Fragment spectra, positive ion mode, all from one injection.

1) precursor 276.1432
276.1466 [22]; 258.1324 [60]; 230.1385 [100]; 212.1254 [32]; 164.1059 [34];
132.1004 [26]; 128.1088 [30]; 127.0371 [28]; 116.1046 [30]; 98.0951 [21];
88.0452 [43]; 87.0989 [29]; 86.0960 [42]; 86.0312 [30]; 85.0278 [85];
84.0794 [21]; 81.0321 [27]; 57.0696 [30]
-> The ion is C12H22NO6+.

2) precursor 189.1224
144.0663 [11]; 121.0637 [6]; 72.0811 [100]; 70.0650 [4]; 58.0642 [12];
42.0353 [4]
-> Likely formula C8H16N2O3 ([M+H]+, ion C8H17N2O3+). Confidence 0.76.
Peaks: 58.0642 C3H8N+ loss of C5H9NO3; 70.0650 C4H8N+ loss of C4H9NO3; 72.0811 C4H10N+ loss of C4H7NO3; 144.0663 C6H10NO3+ loss of C2H7N

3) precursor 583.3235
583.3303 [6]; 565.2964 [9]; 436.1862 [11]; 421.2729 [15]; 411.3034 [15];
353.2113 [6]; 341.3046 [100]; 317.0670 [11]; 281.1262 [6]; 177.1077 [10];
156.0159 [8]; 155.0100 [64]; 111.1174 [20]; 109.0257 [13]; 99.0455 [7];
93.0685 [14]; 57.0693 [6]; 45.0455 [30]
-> Losses from the precursor: C6H10O5 to 421.2729. By mass alone: 111.1174 C8H15+, 57.0693 C4H9+. No formula scored well. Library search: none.

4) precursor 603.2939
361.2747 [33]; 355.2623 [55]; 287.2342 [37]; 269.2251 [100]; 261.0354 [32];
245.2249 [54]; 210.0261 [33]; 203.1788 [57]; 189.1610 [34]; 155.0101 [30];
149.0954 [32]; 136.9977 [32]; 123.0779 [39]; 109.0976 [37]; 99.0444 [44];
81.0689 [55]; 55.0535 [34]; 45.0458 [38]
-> By mass alone: 99.0444 C5H7O2+, 55.0535 C4H7+. No formula scored well. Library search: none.

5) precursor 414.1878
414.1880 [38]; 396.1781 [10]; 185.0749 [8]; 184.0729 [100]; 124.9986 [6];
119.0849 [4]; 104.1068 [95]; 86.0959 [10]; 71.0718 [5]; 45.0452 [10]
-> A weak lead: LPC 8:1;O2, C16H32NO9P, [M+H]+. Confidence 0.67.
Peaks: 86.0959 C5H12N+; 104.1068 C5H14NO+; 119.0849 C9H11+; 184.0729 C5H15NO4P+; 396.1781 C16H31NO8P+ loss of H2O; 414.1880 C16H33NO9P+ precursor

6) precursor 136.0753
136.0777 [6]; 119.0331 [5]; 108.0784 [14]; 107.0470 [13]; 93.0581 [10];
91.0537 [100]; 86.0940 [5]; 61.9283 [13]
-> Tentative composition C8H10NO+. This spectrum alone may not be enough to confirm it. Confidence 0.84.
Peaks: 91.0537 C7H7+ loss of CH3NO

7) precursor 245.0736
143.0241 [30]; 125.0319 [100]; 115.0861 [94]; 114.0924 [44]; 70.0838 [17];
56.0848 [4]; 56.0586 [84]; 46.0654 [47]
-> By mass alone: 115.0861 C5H11N2O+, 46.0654 C2H8N+. No formula scored well. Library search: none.

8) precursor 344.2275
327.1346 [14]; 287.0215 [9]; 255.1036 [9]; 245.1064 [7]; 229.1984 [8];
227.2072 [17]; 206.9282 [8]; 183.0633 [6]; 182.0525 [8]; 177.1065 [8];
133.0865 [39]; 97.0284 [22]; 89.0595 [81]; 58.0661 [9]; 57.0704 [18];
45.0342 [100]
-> [M+NH4]+ of C14H30O8, probably heptaethylene glycol, OCCOCCOCCOCCOCCOCCOCCO. Class: Organooxygen compounds. Confidence 0.85.
Peaks: 45.0342 C2H5O+; 57.0704 C4H9+; 89.0595 C4H9O2+; 97.0284 C5H5O2+; 133.0865 C6H13O3+
Structure candidates for C14H30O8 [M+NH4]+, most likely first: heptaethylene glycol, OCCOCCOCCOCCOCCOCCOCCO 0.85; something else 0.15

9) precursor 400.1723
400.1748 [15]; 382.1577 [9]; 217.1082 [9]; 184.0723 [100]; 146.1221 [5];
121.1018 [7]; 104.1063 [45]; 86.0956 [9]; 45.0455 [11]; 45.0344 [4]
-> A weak lead: LPC 7:1;O2, C15H30NO9P, [M+H]+. Confidence 0.69.
Peaks: 45.0344 C2H5O+; 86.0956 C5H12N+; 104.1063 C5H14NO+; 121.1018 C9H13+; 184.0723 C5H15NO4P+; 217.1082 C10H17O5+ loss of C5H14NO4P; 400.1748 C15H31NO9P+ precursor

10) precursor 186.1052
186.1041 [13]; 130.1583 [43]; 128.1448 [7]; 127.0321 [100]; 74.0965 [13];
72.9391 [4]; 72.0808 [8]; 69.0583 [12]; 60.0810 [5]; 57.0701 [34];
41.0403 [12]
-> Tentative composition C8H16N3S+. Possibly formed in the source. Confidence 0.57.
Peaks: 57.0701 C4H9+ loss of C4H7N3S; 60.0810 C3H10N+ loss of C5H6N2S; 72.0808 C4H10N+ loss of C4H6N2S; 74.0965 C4H12N+ loss of C4H4N2S; 127.0321 C5H7N2S+ loss of C3H9N; 186.1041 C8H16N3S+ precursor

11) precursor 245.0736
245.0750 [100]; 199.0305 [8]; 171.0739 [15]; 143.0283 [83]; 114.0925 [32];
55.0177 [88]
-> Losses from the precursor: C2H2O3 to 171.0739. By mass alone: 55.0177 C3H3O+. No formula scored well. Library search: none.

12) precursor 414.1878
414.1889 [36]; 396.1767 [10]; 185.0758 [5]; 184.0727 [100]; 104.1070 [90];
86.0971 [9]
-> A weak lead: LPC 8:1;O2, C16H32NO9P, [M+H]+. Confidence 0.67.
Peaks: 86.0971 C5H12N+; 104.1070 C5H14NO+; 184.0727 C5H15NO4P+; 396.1767 C16H31NO8P+ loss of H2O; 414.1889 C16H33NO9P+ precursor

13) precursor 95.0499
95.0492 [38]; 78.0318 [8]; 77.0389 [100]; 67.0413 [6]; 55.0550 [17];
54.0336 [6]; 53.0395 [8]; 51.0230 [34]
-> Likely formula C6H6O ([M+H]+, ion C6H7O+). Confidence 0.87.
Peaks: 51.0230 C4H3+ loss of C2H4O; 53.0395 C4H5+ loss of C2H2O; 77.0389 C6H5+ loss of H2O; 95.0492 C6H7O+ precursor
Structure candidates for C6H6O [M+H]+, most likely first: Phenol, Oc1ccccc1 0.34; something else 0.66

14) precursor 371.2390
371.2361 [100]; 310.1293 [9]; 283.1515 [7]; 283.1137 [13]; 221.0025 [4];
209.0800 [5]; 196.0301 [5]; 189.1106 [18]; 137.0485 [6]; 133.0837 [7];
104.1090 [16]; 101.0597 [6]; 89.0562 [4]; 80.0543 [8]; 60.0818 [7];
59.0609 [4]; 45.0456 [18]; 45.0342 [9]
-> By mass alone: 59.0609 C2H7N2+, 45.0342 C2H5O+. No formula scored well. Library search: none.

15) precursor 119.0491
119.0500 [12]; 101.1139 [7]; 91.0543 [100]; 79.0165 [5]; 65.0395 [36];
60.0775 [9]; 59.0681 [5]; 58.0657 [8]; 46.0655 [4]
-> The ion is C8H7O+. Confidence 0.99.
Peaks: 65.0395 C5H5+ loss of C3H2O; 91.0543 C7H7+ loss of CO; 119.0500 C8H7O+ precursor
Structure candidates, most likely first: Phenylacetic acid, O=C(O)Cc1ccccc1 as [M+H-H2O]+ 0.30; Benzofuran, c1ccc2occc2c1 as [M+H]+ 0.14; something else 0.56

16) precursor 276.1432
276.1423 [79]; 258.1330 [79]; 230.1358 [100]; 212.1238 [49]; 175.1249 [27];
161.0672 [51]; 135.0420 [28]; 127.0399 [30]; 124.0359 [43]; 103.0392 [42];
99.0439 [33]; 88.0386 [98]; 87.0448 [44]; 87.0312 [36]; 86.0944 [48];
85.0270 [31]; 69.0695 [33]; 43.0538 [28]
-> The ion is C12H22NO6+. Class: Carboxylic acids and derivatives. Confidence 0.90.
Peaks: 43.0538 C3H7+; 69.0695 C5H9+; 87.0448 C4H7O2+ loss of C8H15NO4; 88.0386 C3H6NO2+ loss of C9H16O4; 99.0439 C5H7O2+ loss of C7H15NO4; 103.0392 C4H7O3+ loss of C8H15NO3; 258.1330 C12H20NO5+ loss of H2O; 276.1423 C12H22NO6+ precursor

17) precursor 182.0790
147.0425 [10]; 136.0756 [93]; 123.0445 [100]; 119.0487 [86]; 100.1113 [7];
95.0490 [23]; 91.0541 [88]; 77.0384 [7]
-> No formula scored well. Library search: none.

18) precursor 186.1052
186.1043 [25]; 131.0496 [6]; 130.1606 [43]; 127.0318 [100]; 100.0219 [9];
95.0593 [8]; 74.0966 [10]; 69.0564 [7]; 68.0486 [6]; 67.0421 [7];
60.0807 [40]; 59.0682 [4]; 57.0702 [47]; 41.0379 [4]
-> Tentative composition C8H16N3S+. Possibly formed in the source. Confidence 0.57.
Peaks: 41.0379 C3H5+ loss of C5H11N3S; 57.0702 C4H9+ loss of C4H7N3S; 60.0807 C3H10N+ loss of C5H6N2S; 68.0486 C4H6N+ loss of C4H10N2S; 74.0966 C4H12N+ loss of C4H4N2S; 95.0593 C5H7N2+ loss of C3H9NS; 100.0219 C4H6NS+ loss of C4H10N2; 127.0318 C5H7N2S+ loss of C3H9N; 186.1043 C8H16N3S+ precursor

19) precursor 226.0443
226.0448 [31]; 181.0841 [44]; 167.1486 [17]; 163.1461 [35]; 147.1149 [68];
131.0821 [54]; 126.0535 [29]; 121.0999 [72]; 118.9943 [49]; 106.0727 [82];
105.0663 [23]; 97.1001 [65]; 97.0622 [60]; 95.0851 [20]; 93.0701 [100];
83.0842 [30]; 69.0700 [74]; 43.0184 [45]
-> By mass alone: 43.0184 C2H3O+. No formula scored well. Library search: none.

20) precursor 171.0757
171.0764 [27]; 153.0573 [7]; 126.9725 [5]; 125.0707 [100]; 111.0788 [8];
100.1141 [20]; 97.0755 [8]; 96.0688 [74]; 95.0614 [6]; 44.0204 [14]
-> Tentatively 1-methyl-5-imidazolelactic acid, Cn1cncc1CC(O)C(=O)O (C7H10N2O3, [M+H]+). Class: Azoles. Confidence 0.54.
Peaks: 97.0755 C5H9N2+ loss of C2H2O3; 125.0707 C6H9N2O+ loss of CH2O2; 171.0764 C7H11N2O3+ precursor
Structure candidates for C7H10N2O3 [M+H]+, most likely first: 1-methyl-5-imidazolelactic acid, Cn1cncc1CC(O)C(=O)O 0.54; 2-hydroxy-3-(1-methylimidazol-4-yl)propanoic acid, Cn1cnc(CC(O)C(=O)O)c1 0.07; something else 0.39

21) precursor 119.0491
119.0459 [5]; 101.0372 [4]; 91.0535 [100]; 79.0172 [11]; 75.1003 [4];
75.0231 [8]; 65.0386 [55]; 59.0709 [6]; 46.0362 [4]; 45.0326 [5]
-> The ion is C8H7O+. A better scan would help confirm this. Confidence 0.97.
Peaks: 65.0386 C5H5+ loss of C3H2O; 79.0172 C5H3O+ loss of C3H4; 91.0535 C7H7+ loss of CO
Structure candidates, most likely first: Phenylacetic acid, O=C(O)Cc1ccccc1 as [M+H-H2O]+ 0.30; Benzofuran, c1ccc2occc2c1 as [M+H]+ 0.12; something else 0.58

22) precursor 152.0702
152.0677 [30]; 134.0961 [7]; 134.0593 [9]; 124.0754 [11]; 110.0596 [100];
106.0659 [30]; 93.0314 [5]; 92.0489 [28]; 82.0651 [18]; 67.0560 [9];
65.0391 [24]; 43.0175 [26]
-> [M+H]+ of C8H9NO2, probably Acetaminophen, CC(=O)Nc1ccc(O)cc1. Confidence 0.89.
Peaks: 43.0175 C2H3O+ loss of C6H7NO; 65.0391 C5H5+ loss of C3H5NO2; 82.0651 C5H8N+ loss of C3H2O2; 92.0489 C6H6N+ loss of C2H4O2; 106.0659 C7H8N+ loss of CH2O2; 110.0596 C6H8NO+ loss of C2H2O; 124.0754 C7H10NO+ loss of CO; 134.0593 C8H8NO+ loss of H2O
Structure candidates for C8H9NO2 [M+H]+, most likely first: Acetaminophen, CC(=O)Nc1ccc(O)cc1 0.89; something else 0.11

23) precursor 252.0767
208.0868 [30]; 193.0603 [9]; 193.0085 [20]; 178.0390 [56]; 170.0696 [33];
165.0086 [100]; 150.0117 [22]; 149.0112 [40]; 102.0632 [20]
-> Probably not a sample metabolite as such: calcium adduct ion, CaC10H16N2O3+. A better scan would help confirm this. Confidence 0.77.

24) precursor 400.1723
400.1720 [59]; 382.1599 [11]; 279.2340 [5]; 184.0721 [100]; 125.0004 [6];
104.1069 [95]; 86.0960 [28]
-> A weak lead: LPC 7:1;O2, C15H30NO9P, [M+H]+. Confidence 0.51.
Peaks: 86.0960 C5H12N+; 104.1069 C5H14NO+; 125.0004 C2H6O4P+; 184.0721 C5H15NO4P+; 382.1599 C15H29NO8P+ loss of H2O; 400.1720 C15H31NO9P+ precursor

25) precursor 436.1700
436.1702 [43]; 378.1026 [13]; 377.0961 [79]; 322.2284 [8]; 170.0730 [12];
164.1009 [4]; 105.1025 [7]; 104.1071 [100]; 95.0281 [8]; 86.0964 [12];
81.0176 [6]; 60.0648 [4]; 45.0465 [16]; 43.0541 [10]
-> A weak lead: LPC 8:1;O2, C16H32NO9P, [M+Na]+. Confidence 0.81.
Peaks: 43.0541 C3H7+; 81.0176 CH5O4+; 86.0964 C5H12N+; 104.1071 C5H14NO+; 377.0961 C13H23NaO9P+ loss of C3H9N; 436.1702 C16H32NNaO9P+ precursor

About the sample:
Organism or sample type: Homo sapiens
MS platform: 6545 Q-TOF LC/MS
Study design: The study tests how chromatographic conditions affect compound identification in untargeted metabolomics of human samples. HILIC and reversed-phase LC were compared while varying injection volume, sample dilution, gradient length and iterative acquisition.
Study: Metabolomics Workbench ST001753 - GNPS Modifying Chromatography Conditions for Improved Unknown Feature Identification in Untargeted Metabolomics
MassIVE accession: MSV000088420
